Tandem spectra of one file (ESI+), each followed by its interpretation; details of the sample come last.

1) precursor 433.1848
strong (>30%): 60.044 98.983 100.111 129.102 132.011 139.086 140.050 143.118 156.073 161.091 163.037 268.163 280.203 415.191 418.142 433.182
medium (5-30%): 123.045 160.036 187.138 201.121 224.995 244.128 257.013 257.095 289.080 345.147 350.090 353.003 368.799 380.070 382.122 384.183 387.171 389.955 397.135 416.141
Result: Fragments with one fitting formula: 161.091 C6H13N2O3+, 143.118 C7H15N2O+, 100.111 C6H14N+, 60.044 C2H6NO+. Formula: undetermined. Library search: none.

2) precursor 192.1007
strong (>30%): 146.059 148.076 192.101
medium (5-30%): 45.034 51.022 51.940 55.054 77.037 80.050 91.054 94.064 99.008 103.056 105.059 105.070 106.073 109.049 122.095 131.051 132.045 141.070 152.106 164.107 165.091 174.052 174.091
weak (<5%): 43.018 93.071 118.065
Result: Precursor loses H2O to 174.091, C2H6O to 146.059. Peaks explained: 164.107 C10H14NO+, 148.076 C9H10NO+, 146.059 C9H8NO+, 122.095 C8H12N+, 94.064 C6H8N+, 55.054 C4H7+. Ion formula probably C11H14NO2+.

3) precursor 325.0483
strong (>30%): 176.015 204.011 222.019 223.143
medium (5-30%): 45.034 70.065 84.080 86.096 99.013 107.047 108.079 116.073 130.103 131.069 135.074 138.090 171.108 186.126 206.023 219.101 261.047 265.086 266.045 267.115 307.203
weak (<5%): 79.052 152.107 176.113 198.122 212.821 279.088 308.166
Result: Fragments with one fitting formula: 86.096 C5H12N+, 84.080 C5H10N+, 70.065 C4H8N+, 45.034 C2H5O+. Commonly read as 70.065 (proline immonium), though other structures fit. Formula: undetermined. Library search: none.

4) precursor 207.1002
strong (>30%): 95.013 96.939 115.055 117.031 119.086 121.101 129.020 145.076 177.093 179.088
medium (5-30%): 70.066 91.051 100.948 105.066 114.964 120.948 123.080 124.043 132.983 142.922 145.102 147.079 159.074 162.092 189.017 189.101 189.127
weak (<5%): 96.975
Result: Precursor loses C2H4O2 to 147.079, C3H2O3 to 121.101. Fragments with one fitting formula: 121.101 C9H13+, 119.086 C9H11+, 115.055 C9H7+, 95.013 C5H3O2+, 70.066 C4H8N+. Formula: undetermined. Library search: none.

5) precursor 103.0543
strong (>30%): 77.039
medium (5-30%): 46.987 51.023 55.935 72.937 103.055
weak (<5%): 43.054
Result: Formula candidates: C8H7+ (score 0.95, explains 42%). Assuming C8H7+: fragments: 77.039 C6H5+, 51.023 C4H3+. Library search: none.

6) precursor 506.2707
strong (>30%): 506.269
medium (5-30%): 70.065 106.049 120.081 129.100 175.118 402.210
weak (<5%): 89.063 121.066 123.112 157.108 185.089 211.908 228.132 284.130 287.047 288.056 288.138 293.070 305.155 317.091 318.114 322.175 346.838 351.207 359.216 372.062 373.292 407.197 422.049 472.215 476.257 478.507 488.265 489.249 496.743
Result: Fragments with one fitting formula: 120.081 C8H10N+, 106.049 C3H8NO3+, 70.065 C4H8N+. Commonly read as 120.081 (phenylalanine immonium), 70.065 (proline immonium), though other structures fit. Formula: undetermined. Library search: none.

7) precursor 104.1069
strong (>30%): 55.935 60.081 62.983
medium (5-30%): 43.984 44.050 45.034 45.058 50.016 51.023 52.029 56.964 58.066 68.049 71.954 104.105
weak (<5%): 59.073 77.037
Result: Precursor loses C3H9N to 45.034. Main product ions: 60.081 C3H10N+, 58.066 C3H8N+, 44.050 C2H6N+. Ion formula C5H14NO+; adduct and structure open.

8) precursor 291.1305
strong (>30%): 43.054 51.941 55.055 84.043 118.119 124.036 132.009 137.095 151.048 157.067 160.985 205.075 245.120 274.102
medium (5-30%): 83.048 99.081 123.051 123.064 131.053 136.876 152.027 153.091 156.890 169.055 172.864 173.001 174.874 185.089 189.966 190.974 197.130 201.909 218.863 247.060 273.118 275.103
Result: Fragment formulas: 151.048 C5H8N2NaO2+, 124.036 C4H7NNaO2+. Ion formula probably C13H20N2NaO4+.

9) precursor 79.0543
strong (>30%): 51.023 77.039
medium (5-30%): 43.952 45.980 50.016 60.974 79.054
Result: Precursor loses C2H4 to 51.023. Ion formula C6H7+; adduct and structure open.

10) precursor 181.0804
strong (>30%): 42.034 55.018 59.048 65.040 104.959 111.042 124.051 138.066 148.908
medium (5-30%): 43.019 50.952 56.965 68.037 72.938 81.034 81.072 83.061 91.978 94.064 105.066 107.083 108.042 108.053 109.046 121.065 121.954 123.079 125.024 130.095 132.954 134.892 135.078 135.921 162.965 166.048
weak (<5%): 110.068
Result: Fragments with one fitting formula: 83.061 C4H7N2+, 65.040 C5H5+, 42.034 C2H4N+. Formula: undetermined. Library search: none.

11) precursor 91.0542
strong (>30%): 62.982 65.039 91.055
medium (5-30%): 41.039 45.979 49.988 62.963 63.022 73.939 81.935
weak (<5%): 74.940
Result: Precursor loses C2H4 to 63.022. Ion formula probably C7H7+. The call may need more than this one scan.

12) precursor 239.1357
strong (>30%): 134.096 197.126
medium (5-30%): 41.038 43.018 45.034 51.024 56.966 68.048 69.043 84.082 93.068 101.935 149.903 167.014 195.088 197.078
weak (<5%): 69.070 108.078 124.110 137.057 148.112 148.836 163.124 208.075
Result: Precursor loses C2H2O to 197.126. Fragments with one fitting formula: 45.034 C2H5O+, 43.018 C2H3O+, 41.038 C3H5+. Formula: undetermined. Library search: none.

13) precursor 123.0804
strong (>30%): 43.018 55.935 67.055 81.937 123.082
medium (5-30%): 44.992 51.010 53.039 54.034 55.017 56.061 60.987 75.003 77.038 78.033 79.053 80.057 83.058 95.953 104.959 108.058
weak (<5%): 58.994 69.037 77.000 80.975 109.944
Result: Precursor loses C2H6O to 77.038. Ion formula probably C8H11O+. The call may need more than this one scan. Some main peaks are unassigned, so the spectrum may be mixed.

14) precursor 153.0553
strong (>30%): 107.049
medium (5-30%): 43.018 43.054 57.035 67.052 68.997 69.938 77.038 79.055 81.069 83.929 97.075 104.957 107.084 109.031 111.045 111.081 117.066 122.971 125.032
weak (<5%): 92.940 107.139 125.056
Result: Fragments: 107.049 C7H7O+, 81.069 C6H9+, 77.038 C6H5+, 43.018 C2H3O+. Likely formula C8H8O3 ([M+H]+, ion C8H9O3+).

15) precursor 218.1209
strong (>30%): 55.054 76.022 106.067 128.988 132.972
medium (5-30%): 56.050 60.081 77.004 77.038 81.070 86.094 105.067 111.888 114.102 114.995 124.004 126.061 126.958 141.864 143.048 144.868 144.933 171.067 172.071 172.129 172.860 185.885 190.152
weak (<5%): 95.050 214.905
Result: Fragments with one fitting formula: 81.070 C6H9+, 60.081 C3H10N+, 56.050 C3H6N+, 55.054 C4H7+. Formula: undetermined. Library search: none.

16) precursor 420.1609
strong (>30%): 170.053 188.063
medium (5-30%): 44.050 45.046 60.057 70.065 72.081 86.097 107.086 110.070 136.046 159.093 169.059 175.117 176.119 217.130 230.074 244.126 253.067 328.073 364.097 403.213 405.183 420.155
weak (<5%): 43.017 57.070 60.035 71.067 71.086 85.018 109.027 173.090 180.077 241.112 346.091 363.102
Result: Precursor loses C4H8 to 364.097. Fragments with one fitting formula: 107.086 C8H11+, 86.097 C5H12N+, 72.081 C4H10N+, 70.065 C4H8N+, 44.050 C2H6N+. Commonly read as 86.097 (leucine or isoleucine immonium), though other structures fit. Formula: undetermined. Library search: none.

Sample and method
Species: Homo sapiens
MS platform: 6545 Q-TOF LC/MS
Project: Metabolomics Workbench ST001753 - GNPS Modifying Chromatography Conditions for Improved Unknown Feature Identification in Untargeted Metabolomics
